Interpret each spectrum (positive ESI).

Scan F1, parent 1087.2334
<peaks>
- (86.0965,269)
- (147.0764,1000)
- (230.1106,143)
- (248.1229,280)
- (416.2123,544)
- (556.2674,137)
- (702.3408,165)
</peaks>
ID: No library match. Formula: undetermined. Small ions: 147.0764 C5H11N2O3+, 86.0965 C5H12N+. Often a marker: 86.0965 (leucine or isoleucine immonium); isomers are possible. Eluted at 71.6 min.

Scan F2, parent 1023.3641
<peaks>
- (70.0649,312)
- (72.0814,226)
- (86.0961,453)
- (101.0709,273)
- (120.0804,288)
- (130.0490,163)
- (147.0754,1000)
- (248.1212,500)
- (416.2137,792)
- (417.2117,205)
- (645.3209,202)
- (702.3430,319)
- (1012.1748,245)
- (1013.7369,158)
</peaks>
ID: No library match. Formula: undetermined. Small ions: 130.0490 C5H8NO3+, 120.0804 C8H10N+, 101.0709 C4H9N2O+, 86.0961 C5H12N+, 72.0814 C4H10N+, 70.0649 C4H8N+. Often a marker: 120.0804 (phenylalanine immonium), 86.0961 (leucine or isoleucine immonium), 70.0649 (proline immonium); isomers are possible. Eluted at 71.6 min.

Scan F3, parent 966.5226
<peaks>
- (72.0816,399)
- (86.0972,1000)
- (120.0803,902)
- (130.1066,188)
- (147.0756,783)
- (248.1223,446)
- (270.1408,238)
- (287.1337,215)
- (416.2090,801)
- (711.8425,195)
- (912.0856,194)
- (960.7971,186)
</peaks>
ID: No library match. Formula: undetermined. Small ions: 147.0756 C5H11N2O3+, 120.0803 C8H10N+. Often a marker: 120.0803 (phenylalanine immonium); isomers are possible. Eluted at 71.6 min.

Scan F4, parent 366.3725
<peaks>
- (55.0542,365) (C4H7+)
- (57.0705,453) (C4H9+)
- (69.0704,508) (C5H9+)
- (71.0864,346) (C5H11+)
- (81.0708,757) (C6H9+)
- (83.0860,865) (C6H11+)
- (95.0865,777)
- (97.1015,1000) (C7H13+)
- (111.1166,875) (C8H15+)
- (127.1114,359) (C8H15O+)
- (135.1133,406)
- (137.1297,344)
- (289.2844,505)
- (331.3348,335) (C24H43+ (H2O + NH3 lost))
</peaks>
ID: A weak lead: FA 24:1 amide, C24H47NO, [M+H]+. Eluted at 102.2 min.

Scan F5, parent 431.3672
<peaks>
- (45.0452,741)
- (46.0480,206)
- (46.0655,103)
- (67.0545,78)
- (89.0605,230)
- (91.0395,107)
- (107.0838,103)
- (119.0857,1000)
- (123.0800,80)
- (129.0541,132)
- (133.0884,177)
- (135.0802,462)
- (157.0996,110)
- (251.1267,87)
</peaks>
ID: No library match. Formula: undetermined. Small ions: 119.0857 C9H11+, 91.0395 C3H7O3+, 89.0605 C4H9O2+, 67.0545 C5H7+, 46.0655 C2H8N+. Often a marker: 89.0605 (polyethylene glycol unit); isomers are possible. Eluted at 104.3 min.

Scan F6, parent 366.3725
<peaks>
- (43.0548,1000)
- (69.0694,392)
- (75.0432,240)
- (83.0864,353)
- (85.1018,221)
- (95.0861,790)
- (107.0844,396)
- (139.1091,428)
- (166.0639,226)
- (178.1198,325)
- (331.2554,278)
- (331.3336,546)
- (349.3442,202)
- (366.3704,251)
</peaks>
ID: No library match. Formula: undetermined. Mass differences fit NH3 to 349.3442, H2O + NH3 to 331.3336. Small ions: 95.0861 C7H11+, 85.1018 C6H13+, 75.0432 C3H7O2+, 69.0694 C5H9+, 43.0548 C3H7+. Eluted at 105.2 min.

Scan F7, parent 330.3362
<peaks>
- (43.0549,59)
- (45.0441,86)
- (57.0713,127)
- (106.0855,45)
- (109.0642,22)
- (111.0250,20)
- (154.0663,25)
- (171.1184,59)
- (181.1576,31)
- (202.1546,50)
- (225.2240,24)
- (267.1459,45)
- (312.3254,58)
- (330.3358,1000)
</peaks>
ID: Best ion formula, uncertain: C20H44NO2+. A better scan would help confirm this. Eluted at 106.6 min.

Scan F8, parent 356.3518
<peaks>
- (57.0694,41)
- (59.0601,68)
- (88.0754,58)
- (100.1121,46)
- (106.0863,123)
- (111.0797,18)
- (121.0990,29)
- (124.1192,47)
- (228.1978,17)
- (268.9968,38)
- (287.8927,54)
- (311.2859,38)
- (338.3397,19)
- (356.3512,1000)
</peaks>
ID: Best ion formula, uncertain: C22H46NO2+. Eluted at 107.0 min.

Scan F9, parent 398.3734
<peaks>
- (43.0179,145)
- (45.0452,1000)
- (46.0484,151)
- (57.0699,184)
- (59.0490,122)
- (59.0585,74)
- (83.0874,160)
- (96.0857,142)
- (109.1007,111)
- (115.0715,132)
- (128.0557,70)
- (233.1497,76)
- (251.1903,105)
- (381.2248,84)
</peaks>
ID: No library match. Formula candidates: C23H48N3O2+ (47% of fragment height). Small ions: 109.1007 C8H13+, 59.0490 C3H7O+, 57.0699 C4H9+, 43.0179 C2H3O+. Eluted at 109.4 min.

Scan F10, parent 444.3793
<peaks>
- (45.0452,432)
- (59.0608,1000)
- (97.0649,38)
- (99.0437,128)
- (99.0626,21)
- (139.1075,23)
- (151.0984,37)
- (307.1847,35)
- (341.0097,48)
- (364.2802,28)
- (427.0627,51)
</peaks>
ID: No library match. Formula candidates: C24H50N3O4+ (67% of fragment height). Top candidate: [M+H]+ of C24H49N3O4. If C24H50N3O4+: peaks explained: 99.0437 C5H7O2+, 59.0608 C2H7N2+. Eluted at 111.6 min.

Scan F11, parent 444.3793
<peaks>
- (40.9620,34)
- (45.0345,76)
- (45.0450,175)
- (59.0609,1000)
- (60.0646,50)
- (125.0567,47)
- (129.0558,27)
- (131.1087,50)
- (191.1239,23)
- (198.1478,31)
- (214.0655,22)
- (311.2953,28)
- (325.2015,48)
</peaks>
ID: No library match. Formula candidates: C24H50N3O4+ (52% of fragment height). Small ions: 59.0609 C2H7N2+. Eluted at 113.1 min.

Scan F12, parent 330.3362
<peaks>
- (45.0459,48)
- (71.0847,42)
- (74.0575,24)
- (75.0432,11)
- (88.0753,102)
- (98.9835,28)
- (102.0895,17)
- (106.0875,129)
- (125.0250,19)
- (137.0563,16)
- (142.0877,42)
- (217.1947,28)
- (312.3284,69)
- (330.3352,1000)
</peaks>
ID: Best ion formula, uncertain: C20H44NO2+. Eluted at 113.6 min.

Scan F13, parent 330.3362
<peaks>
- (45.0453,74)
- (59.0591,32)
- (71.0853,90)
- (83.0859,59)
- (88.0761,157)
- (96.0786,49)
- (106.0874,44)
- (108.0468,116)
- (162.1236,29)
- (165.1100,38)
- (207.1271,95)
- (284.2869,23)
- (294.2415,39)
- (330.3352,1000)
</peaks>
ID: Best ion formula, uncertain: C20H44NO2+. A better scan would help confirm this. Eluted at 117.1 min.

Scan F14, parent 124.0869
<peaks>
- (42.0343,683) (C2H4N+ (C4H6N2 lost))
- (43.0187,27)
- (53.0396,43)
- (56.0500,31)
- (66.0344,50) (C4H4N+ (C2H6N2 lost))
- (83.0612,1000) (C4H7N2+ (C2H3N lost))
- (107.0592,117)
- (124.0867,812) (C6H10N3+ precursor)
</peaks>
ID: Composition C6H10N3+; not identified further. A better scan would help confirm this. Eluted at 117.6 min.

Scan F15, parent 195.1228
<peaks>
- (45.0342,1000) (C2H5O+)
- (45.0628,109)
- (69.0343,162) (C4H5O+)
- (83.0852,97) (C6H11+)
- (121.0969,86)
</peaks>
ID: Best ion formula, uncertain: C8H19O5+. Eluted at 118.8 min.

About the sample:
Organism or sample type: Homo sapiens
Mass spectrometer: 6545 Q-TOF LC/MS
Study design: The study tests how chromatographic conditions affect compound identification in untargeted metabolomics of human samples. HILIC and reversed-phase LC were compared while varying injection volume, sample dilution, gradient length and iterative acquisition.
Dose: 12 uL injection
Study: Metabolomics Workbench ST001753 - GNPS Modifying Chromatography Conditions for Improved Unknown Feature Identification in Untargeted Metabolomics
